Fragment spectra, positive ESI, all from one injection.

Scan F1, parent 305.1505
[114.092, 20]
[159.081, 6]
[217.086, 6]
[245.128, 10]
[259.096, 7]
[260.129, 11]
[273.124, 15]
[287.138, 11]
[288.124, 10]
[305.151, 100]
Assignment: Ion formula probably C16H21N2O4+. (p = 0.72). Elutes at 4.5 min.
Fragment ions: 114.092 C6H12NO+; 159.081 C11H11O+; 217.086 C13H13O3+; 245.128 C14H17N2O2+; 260.129 C15H18NO3+; 273.124 C15H17N2O3+; 288.124 C16H18NO4+; 305.151 C16H21N2O4+ (precursor)

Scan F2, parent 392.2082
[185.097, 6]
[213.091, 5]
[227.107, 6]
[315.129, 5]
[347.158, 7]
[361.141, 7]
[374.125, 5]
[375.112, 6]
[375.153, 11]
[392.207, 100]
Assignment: Ion formula probably C21H30NO6+. A better scan would help confirm this. (p = 0.85). Elutes at 4.5 min.
Fragment ions: 185.097 C13H13O+; 213.091 C14H13O2+; 227.107 C15H15O2+; 392.207 C21H30NO6+ (precursor)

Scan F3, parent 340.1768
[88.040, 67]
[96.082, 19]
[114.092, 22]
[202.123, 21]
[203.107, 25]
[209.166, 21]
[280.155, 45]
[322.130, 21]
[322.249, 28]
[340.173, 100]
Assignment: Neutral losses: C2H4O2 to 280.155. Small ions: 96.082 C6H10N+, 88.040 C3H6NO2+. Elutes at 4.4 min.

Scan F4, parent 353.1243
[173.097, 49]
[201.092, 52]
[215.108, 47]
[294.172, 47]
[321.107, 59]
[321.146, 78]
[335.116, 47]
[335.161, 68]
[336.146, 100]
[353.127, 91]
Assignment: Ion C17H21O8+, likely [M+H]+ of C17H20O8; structure open. (p = 0.83). Elutes at 4.7 min.
Fragment ions: 173.097 C12H13O+; 201.092 C13H13O2+; 215.108 C14H15O2+; 335.116 C17H19O7+; 353.127 C17H21O8+ (precursor)

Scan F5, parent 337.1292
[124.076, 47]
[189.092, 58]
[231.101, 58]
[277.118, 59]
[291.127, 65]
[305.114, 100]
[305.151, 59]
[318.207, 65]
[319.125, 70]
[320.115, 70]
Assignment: Ion formula probably C17H21O7+. Elutes at 4.8 min.

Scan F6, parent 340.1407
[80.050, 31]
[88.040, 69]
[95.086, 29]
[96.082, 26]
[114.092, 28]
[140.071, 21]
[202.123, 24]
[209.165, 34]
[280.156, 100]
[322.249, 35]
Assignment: Ion C16H22NO7+, likely [M+H]+ of C16H21NO7; structure open. (p = 0.89). Elutes at 4.5 min.
Fragment ions: 80.050 C5H6N+; 88.040 C3H6NO2+; 95.086 C7H11+; 96.082 C6H10N+; 114.092 C6H12NO+; 140.071 C7H10NO2+; 202.123 C13H16NO+

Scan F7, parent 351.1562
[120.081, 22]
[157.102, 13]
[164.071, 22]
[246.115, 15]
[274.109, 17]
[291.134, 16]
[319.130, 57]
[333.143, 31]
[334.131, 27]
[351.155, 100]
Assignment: Ion formula probably C17H23N2O6+. (p = 0.67). Elutes at 4.6 min.
Fragment ions: 120.081 C8H10N+; 157.102 C12H13+; 164.071 C9H10NO2+; 246.115 C14H16NO3+; 274.109 C15H16NO4+; 291.134 C15H19N2O4+; 319.130 C16H19N2O5+; 334.131 C17H20NO6+; 351.155 C17H23N2O6+ (precursor)

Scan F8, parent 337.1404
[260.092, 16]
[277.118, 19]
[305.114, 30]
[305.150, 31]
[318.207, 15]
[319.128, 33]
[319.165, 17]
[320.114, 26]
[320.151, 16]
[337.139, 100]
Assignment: Ion formula probably C16H21N2O6+. (p = 0.87). Elutes at 4.4 min.
Fragment ions: 260.092 C14H14NO4+; 277.118 C14H17N2O4+; 305.114 C15H17N2O5+; 319.128 C16H19N2O5+; 320.114 C16H18NO6+; 337.139 C16H21N2O6+ (precursor)

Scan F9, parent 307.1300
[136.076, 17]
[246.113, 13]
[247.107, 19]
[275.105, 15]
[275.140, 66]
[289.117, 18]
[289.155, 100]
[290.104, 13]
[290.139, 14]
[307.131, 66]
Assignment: Ion formula probably C15H19N2O5+. A better scan would help confirm this. Elutes at 4.4 min.

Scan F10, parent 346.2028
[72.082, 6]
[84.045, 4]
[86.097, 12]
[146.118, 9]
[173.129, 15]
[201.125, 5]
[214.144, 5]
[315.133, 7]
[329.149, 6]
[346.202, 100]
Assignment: Ion formula probably C20H28NO4+. (p = 0.89). Elutes at 4.4 min.
Fragment ions: 72.082 C4H10N+; 84.045 C4H6NO+; 86.097 C5H12N+; 146.118 C7H16NO2+; 214.144 C11H20NO3+; 346.202 C20H28NO4+ (precursor)

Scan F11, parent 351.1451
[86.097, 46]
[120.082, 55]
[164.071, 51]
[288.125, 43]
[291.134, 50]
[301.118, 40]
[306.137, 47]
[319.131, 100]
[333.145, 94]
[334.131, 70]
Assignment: Small ions: 120.082 C8H10N+, 86.097 C5H12N+. Elutes at 4.4 min.

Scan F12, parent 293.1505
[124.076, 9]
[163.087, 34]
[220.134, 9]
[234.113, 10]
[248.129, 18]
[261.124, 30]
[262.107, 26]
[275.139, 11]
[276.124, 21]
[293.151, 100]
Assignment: Ion C15H21N2O4+, likely [M+H]+ of C15H20N2O4; structure open. (p = 0.86). Elutes at 4.5 min.
Fragment ions: 124.076 C7H10NO+; 163.087 C9H11N2O+; 220.134 C13H18NO2+; 234.113 C13H16NO3+; 248.129 C14H18NO3+; 261.124 C14H17N2O3+; 262.107 C14H16NO4+; 275.139 C15H19N2O3+; 276.124 C15H18NO4+; 293.151 C15H21N2O4+ (precursor)
Structure candidates for C15H20N2O4 [M+H]+, most likely first: Epiderstatin, CC1CC(C)C(O)=NC1=CC(=O)CC1CC(=O)N=C(O)C1: 0.09; Bripiodionen, CC(C)C1OC(=C2C(=O)C(CC(N)=O)N=C2O)C=CC1C: 0.07; something else: 0.84

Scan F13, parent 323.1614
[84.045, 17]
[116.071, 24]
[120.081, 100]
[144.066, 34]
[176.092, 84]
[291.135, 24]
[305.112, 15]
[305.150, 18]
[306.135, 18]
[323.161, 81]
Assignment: Tentatively COC(=O)CCC(NC(=O)C(N)Cc1ccccc1)C(=O)OC or a related isomer (C16H22N2O5, [M+H]+). Likely class: Carboxylic acids and derivatives. (p = 0.69). Elutes at 4.4 min.
Fragment ions: 84.045 C4H6NO+; 116.071 C5H10NO2+; 120.081 C8H10N+; 144.066 C6H10NO3+; 176.092 C7H14NO4+; 291.135 C15H19N2O4+; 305.150 C16H21N2O4+; 306.135 C16H20NO5+; 323.161 C16H23N2O5+ (precursor)
Structure candidates for C16H22N2O5 [M+H]+, most likely first: COC(=O)CCC(NC(=O)C(N)Cc1ccccc1)C(=O)OC: 0.69; something else: 0.31

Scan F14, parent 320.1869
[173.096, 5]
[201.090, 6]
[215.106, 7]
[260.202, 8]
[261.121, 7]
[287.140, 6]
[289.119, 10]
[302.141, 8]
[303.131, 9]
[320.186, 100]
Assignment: Ion formula probably C18H26NO4+. (p = 0.62). Elutes at 4.7 min.
Fragment ions: 173.096 C12H13O+; 215.106 C14H15O2+; 320.186 C18H26NO4+ (precursor)

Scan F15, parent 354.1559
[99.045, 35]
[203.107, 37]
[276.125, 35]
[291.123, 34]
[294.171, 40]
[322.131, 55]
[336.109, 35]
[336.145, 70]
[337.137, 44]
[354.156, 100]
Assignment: Ion formula probably C17H24NO7+. (p = 0.78). Elutes at 4.6 min.
Fragment ions: 99.045 C5H7O2+; 203.107 C13H15O2+; 276.125 C15H18NO4+; 291.123 C16H19O5+; 322.131 C16H20NO6+; 336.145 C17H22NO6+; 354.156 C17H24NO7+ (precursor)

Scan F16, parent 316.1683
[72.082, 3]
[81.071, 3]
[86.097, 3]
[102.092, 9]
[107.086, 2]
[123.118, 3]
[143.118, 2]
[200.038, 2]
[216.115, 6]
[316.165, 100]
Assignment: Small ions: 123.118 C9H15+, 107.086 C8H11+, 86.097 C5H12N+, 81.071 C6H9+, 72.082 C4H10N+. Candidate ion formulas, none certain: C14H26N3O3S+, score 0.45; C17H22N3O3+, score 0.13. Elutes at 4.5 min.

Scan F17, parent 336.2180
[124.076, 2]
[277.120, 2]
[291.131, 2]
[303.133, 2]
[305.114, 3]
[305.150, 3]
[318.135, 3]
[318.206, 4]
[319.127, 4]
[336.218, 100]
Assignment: Composition C19H30NO4+; not identified further. Elutes at 4.4 min.

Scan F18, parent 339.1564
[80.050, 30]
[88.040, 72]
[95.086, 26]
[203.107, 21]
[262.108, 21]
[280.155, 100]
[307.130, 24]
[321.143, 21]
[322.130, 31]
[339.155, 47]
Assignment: Ion formula probably C19H24NaO4+. This ion alone may not settle the call. Elutes at 4.6 min.

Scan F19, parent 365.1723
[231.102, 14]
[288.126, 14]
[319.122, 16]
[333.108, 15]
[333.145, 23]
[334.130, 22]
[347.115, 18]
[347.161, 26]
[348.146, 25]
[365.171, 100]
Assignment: Ion formula probably C18H25N2O6+. (p = 0.87). Elutes at 4.7 min.
Fragment ions: 231.102 C14H15O3+; 288.126 C16H18NO4+; 333.145 C17H21N2O5+; 334.130 C17H20NO6+; 347.161 C18H23N2O5+; 348.146 C18H22NO6+; 365.171 C18H25N2O6+ (precursor)

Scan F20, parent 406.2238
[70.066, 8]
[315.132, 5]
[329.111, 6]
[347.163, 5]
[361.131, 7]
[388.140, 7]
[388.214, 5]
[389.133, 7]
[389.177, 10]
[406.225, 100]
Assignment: Composition C22H32NO6+; not identified further. A better scan would help confirm this. (p = 0.95). Elutes at 4.6 min.
Fragment ions: 388.214 C22H30NO5+; 406.225 C22H32NO6+ (precursor)

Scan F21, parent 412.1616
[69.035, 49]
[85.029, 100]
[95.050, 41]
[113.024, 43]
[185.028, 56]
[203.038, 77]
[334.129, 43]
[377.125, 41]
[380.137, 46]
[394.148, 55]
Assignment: Ion formula probably C19H26NO9+. (p = 0.78). Elutes at 4.7 min.
Fragment ions: 69.035 C4H5O+; 85.029 C4H5O2+; 95.050 C6H7O+; 113.024 C5H5O3+; 334.129 C17H20NO6+; 377.125 C19H21O8+; 380.137 C18H22NO8+

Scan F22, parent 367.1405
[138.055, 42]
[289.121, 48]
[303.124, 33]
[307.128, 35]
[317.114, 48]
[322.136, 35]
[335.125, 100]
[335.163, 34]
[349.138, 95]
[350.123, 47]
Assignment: Neutral losses: CH2O2 + H2O to 303.124. Elutes at 4.3 min.

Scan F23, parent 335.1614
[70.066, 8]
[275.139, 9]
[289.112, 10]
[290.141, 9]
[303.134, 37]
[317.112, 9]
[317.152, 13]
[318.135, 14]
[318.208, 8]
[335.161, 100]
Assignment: Ion C17H23N2O5+, likely [M+H]+ of C17H22N2O5; structure open. (p = 0.83). Elutes at 4.4 min.
Fragment ions: 70.066 C4H8N+; 275.139 C15H19N2O3+; 290.141 C16H20NO4+; 303.134 C16H19N2O4+; 317.152 C17H21N2O4+; 318.135 C17H20NO5+; 335.161 C17H23N2O5+ (precursor)

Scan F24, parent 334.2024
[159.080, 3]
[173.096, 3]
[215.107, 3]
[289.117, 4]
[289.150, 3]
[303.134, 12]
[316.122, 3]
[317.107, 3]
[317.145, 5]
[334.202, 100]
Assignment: Ion formula probably C19H28NO4+. (p = 0.81). Elutes at 4.6 min.
Fragment ions: 159.080 C11H11O+; 173.096 C12H13O+; 215.107 C14H15O2+; 334.202 C19H28NO4+ (precursor)

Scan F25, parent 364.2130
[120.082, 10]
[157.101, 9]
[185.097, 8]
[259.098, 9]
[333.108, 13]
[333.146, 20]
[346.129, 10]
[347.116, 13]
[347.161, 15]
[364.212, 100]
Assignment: Ion formula probably C20H30NO5+. (p = 0.59). Elutes at 4.7 min.
Fragment ions: 120.082 C8H10N+; 157.101 C12H13+; 185.097 C13H13O+; 364.212 C20H30NO5+ (precursor)

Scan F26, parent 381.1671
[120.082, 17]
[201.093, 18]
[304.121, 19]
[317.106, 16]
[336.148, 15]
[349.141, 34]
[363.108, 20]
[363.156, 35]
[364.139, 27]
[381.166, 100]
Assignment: Ion formula probably C18H25N2O7+. (p = 0.80). Elutes at 4.3 min.
Fragment ions: 120.082 C8H10N+; 201.093 C13H13O2+; 304.121 C16H18NO5+; 349.141 C17H21N2O6+; 363.156 C18H23N2O6+; 364.139 C18H22NO7+; 381.166 C18H25N2O7+ (precursor)

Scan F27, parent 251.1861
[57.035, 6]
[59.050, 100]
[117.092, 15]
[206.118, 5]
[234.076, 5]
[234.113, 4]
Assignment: Ion C12H27O5+, likely [M+H]+ of C12H26O5; structure open. Likely class: Organooxygen compounds. A better scan would help confirm this. (p = 0.93). Elutes at 4.8 min.
Fragment ions: 57.035 C3H5O+; 59.050 C3H7O+; 117.092 C6H13O2+
Structure candidates for C12H26O5 [M+H]+, most likely first: Tetrapropylene glycol, CC(O)COC(C)COC(C)COC(C)CO: 0.48; CC(O)COCC(C)OC(C)COCC(C)O: 0.06; 1-[2-[2-(2-hydroxypropoxy)propoxy]propoxy]propan-2-ol, CC(O)COCC(C)OCC(C)OCC(C)O: 0.05; 3-[3-[3-(3-hydroxypropoxy)propoxy]propoxy]propan-1-ol, OCCCOCCCOCCCOCCCO: 0.03; something else: 0.38

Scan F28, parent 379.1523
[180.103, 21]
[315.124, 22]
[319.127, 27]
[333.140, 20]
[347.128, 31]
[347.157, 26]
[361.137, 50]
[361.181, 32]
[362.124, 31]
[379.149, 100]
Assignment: Ion formula probably C18H23N2O7+. The call may need more than this one scan. (p = 0.59). Elutes at 4.4 min.
Fragment ions: 180.103 C10H14NO2+; 362.124 C18H20NO7+; 379.149 C18H23N2O7+ (precursor)

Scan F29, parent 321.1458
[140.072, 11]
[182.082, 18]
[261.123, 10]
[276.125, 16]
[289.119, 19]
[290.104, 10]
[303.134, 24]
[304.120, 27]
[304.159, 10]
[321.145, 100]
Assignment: Ion C16H21N2O5+, likely [M+H]+ of C16H20N2O5; structure open. (p = 0.77). Elutes at 4.4 min.
Fragment ions: 140.072 C7H10NO2+; 182.082 C9H12NO3+; 261.123 C14H17N2O3+; 276.125 C15H18NO4+; 289.119 C15H17N2O4+; 290.104 C15H16NO5+; 303.134 C16H19N2O4+; 304.120 C16H18NO5+; 321.145 C16H21N2O5+ (precursor)

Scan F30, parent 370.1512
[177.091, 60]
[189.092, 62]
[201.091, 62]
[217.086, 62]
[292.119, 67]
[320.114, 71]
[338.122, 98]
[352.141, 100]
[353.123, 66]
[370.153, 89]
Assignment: Ion C17H24NO8+, likely [M+H]+ of C17H23NO8; structure open. (p = 0.79). Elutes at 4.6 min.
Fragment ions: 177.091 C11H13O2+; 189.092 C12H13O2+; 201.091 C13H13O2+; 217.086 C13H13O3+; 292.119 C15H18NO5+; 320.114 C16H18NO6+; 352.141 C17H22NO7+; 353.123 C17H21O8+; 370.153 C17H24NO8+ (precursor)

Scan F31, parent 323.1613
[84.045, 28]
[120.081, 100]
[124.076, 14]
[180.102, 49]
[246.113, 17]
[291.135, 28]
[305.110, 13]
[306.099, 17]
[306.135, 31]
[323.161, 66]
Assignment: Ion formula probably C16H23N2O5+. A better scan would help confirm this. (p = 0.80). Elutes at 4.5 min.
Fragment ions: 84.045 C4H6NO+; 120.081 C8H10N+; 124.076 C7H10NO+; 180.102 C10H14NO2+; 246.113 C14H16NO3+; 291.135 C15H19N2O4+; 306.135 C16H20NO5+; 323.161 C16H23N2O5+ (precursor)

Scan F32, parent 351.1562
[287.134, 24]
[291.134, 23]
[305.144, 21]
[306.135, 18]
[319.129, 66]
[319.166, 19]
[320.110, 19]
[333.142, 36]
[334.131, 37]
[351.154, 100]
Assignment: Composition C17H23N2O6+; not identified further. A better scan would help confirm this. (p = 0.93). Elutes at 4.8 min.
Fragment ions: 291.134 C15H19N2O4+; 306.135 C16H20NO5+; 319.129 C16H19N2O5+; 334.131 C17H20NO6+; 351.154 C17H23N2O6+ (precursor)

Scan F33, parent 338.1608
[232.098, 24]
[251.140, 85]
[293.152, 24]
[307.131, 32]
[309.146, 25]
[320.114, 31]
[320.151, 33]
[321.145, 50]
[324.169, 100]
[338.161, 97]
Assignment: Ion formula probably C17H24NO6+. Elutes at 4.3 min.

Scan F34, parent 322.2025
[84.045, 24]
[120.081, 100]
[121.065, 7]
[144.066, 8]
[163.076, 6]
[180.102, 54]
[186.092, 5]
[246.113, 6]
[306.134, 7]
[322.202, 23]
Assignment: Ion C18H28NO4+, likely [M+H]+ of C18H27NO4; structure open. Likely class: Carboxylic acids and derivatives. (p = 0.87). Elutes at 4.6 min.
Fragment ions: 84.045 C4H6NO+; 120.081 C8H10N+; 121.065 C8H9O+; 144.066 C6H10NO3+; 163.076 C10H11O2+; 180.102 C10H14NO2+; 322.202 C18H28NO4+ (precursor)

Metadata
Listed for the study as a whole: Synechococcus, environmental samples
Instrument: Q Exactive
Method: Pos mode, MS2
Project: Dissolved organic matter and algal extract Interlab Study 2021
